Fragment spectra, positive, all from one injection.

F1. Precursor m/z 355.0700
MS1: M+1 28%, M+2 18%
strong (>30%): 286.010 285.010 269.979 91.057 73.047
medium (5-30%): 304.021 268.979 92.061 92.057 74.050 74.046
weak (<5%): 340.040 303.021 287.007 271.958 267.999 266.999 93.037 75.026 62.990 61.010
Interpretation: Likely siloxane background ion. A better scan would help confirm this. RT = 2.0 min Energy setting: 35.

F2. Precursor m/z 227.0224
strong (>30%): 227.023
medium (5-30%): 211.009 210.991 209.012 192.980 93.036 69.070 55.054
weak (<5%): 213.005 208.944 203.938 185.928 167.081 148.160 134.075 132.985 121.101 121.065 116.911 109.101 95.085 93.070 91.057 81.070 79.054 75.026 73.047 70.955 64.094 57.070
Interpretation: Losses from the precursor: H2O to 209.012. Fragments with one fitting formula: 79.054 C6H7+, 69.070 C5H9+, 57.070 C4H9+, 55.054 C4H7+. Formula: undetermined. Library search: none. RT = 2.0 min Energy setting: 35.

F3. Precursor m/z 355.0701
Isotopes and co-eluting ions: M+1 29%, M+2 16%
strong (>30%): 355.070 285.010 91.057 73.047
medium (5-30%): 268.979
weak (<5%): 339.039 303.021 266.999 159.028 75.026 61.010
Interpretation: Likely siloxane background ion. RT = 2.1 min Energy setting: 35.

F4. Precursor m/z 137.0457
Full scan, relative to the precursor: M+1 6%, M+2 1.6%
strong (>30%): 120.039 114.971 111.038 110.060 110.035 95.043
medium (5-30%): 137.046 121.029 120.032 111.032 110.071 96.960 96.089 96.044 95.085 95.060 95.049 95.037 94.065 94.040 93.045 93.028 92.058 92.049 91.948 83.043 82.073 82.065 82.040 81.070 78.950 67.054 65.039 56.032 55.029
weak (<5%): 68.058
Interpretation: Composition C5H5N4O+; not identified further. A better scan would help confirm this. Some main peaks are unassigned, so the spectrum may be mixed. RT = 2.0 min Energy setting: 35.

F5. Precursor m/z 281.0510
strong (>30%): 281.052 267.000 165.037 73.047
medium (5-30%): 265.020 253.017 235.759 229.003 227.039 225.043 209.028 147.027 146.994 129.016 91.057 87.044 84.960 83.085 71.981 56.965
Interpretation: Likely siloxane background ion. RT = 2.0 min Energy setting: 35.

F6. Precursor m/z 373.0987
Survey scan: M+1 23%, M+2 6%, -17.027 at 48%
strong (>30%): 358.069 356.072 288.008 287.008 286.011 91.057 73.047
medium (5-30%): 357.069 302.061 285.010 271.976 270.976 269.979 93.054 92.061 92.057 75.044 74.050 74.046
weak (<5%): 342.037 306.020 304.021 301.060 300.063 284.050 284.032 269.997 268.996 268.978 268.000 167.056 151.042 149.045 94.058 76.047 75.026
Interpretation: Likely siloxane background ion. A better scan would help confirm this. RT = 2.0 min Energy setting: 35.

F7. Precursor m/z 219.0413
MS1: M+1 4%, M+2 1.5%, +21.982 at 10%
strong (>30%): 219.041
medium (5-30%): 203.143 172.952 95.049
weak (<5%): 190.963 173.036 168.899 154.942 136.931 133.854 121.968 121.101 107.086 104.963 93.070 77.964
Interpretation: Losses from the precursor: CH2O2 to 173.036. Fragments with one fitting formula: 107.086 C8H11+, 95.049 C6H7O+, 93.070 C7H9+. Formula: undetermined. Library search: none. RT = 2.0 min Energy setting: 35.

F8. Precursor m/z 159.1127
strong (>30%): 131.118 [C6H15N2O+]
medium (5-30%): 159.113 [C7H15N2O2+ precursor] 135.945 114.971 113.107 [C6H13N2+] 90.948 88.076 [C4H10NO+] 72.937 70.065 [C4H8N+] 55.934
weak (<5%): 141.066 129.102 116.966 116.071 114.055 113.964 113.071 113.060 107.950 98.060 [C5H8NO+] 96.961 95.085 93.036 89.940 87.092 86.060 84.081 [C5H10N+] 84.068 75.026 73.028 72.081 72.044 71.929 71.049 58.065 56.049
Interpretation: Tentatively 4-(2-hydroxyethyl)piperazine-1-carbaldehyde, O=CN1CCN(CCO)CC1 or a related isomer (C7H14N2O2, [M+H]+). The spectrum may be mixed. RT = 2.0 min Energy setting: 35.
Ranked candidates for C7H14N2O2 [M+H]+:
- 4-(2-hydroxyethyl)piperazine-1-carbaldehyde, O=CN1CCN(CCO)CC1 0.42
- 2-(2-hydroxyethyl)piperazine-1-carbaldehyde, O=CN1CCNCC1CCO 0.03
- none of these 0.55

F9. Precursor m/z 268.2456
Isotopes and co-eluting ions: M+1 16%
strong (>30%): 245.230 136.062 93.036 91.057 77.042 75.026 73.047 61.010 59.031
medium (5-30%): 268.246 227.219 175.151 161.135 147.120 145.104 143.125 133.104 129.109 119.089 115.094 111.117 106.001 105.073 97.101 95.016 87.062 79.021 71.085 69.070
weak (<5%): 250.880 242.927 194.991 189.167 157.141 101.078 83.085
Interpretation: Formula: undetermined. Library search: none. RT = 2.0 min Energy setting: 35.

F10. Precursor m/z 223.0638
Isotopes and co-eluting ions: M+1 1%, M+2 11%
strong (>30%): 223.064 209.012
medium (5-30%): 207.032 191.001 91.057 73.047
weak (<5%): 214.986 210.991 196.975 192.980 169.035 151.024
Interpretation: Likely metal adduct ion. RT = 2.0 min Energy setting: 35.

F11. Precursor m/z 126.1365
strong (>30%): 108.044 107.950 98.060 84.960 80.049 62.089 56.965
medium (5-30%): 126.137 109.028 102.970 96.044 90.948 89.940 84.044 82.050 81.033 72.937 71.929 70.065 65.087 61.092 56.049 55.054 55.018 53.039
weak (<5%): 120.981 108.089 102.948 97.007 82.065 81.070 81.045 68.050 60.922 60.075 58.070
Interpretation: Formula: undetermined. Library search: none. The spectrum may be mixed. RT = 2.0 min Energy setting: 35.

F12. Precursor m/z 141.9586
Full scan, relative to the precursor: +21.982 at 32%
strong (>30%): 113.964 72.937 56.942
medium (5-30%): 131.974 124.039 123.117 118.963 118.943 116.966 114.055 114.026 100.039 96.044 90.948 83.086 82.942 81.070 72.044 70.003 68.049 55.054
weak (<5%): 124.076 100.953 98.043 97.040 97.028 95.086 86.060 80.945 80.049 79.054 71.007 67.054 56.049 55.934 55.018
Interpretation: Reads as iron adduct ion (FeC3H4NO2+). RT = 2.0 min Energy setting: 35.

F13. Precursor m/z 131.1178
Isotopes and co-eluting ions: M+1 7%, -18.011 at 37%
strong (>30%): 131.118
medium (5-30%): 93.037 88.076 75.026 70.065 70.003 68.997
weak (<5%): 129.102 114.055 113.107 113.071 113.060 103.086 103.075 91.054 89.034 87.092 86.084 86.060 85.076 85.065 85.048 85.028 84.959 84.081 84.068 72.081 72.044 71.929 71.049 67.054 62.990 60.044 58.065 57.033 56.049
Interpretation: Composition C6H15N2O+; not identified further. May be an in-source fragment. RT = 2.1 min Energy setting: 35.

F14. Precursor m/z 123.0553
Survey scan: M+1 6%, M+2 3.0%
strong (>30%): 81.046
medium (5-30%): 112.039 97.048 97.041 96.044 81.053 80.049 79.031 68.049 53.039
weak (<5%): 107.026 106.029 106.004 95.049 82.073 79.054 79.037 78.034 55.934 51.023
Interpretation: Composition C6H7N2O+; not identified further. Some main peaks are unassigned, so the spectrum may be mixed. RT = 2.0 min Energy setting: 35.

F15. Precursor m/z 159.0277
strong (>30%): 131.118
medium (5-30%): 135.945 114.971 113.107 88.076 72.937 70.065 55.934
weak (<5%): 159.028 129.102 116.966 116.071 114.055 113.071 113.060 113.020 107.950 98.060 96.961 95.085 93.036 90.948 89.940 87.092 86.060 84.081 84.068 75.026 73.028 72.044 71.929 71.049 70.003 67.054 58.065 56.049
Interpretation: Formula: undetermined. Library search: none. The spectrum may be mixed. RT = 2.1 min Energy setting: 35.

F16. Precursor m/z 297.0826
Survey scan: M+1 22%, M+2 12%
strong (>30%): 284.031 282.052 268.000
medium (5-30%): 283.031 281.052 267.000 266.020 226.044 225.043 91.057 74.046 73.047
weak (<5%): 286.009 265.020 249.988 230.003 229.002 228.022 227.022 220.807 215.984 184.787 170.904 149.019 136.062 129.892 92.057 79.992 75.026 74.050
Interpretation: Likely metal adduct ion. RT = 2.0 min Energy setting: 35.

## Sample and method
Sample origin: Homo sapiens
Acquired on: Thermo Orbitrap Fusion Lumos Tribrid
Sample metadata: method: reversed-phase positive mode; clinical group: leukemia; material: pre-infusion CD19 CAR-T cells; sample source: CAR-T cells; outcome: Long term responders
Data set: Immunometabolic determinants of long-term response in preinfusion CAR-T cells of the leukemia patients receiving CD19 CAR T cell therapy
